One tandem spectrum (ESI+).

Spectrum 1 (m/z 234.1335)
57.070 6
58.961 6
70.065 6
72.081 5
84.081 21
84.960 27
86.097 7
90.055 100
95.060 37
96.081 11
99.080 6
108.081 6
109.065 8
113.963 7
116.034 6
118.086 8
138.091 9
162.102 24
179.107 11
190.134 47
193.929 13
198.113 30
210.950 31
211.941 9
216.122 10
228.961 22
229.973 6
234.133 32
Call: The ion is C10H20NO5+. A better scan would help confirm this. Some main peaks are unassigned, so the spectrum may be mixed. RT = 65 s

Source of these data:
Organism: Mus musculus
MS platform: Q Exactive
Preparation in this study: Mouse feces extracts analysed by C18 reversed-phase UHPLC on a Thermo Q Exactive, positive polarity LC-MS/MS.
Material: feces
Medium: normal chow diet
Genotype: ob/ob leptin-deficient
Dataset: SEED - Fpr1
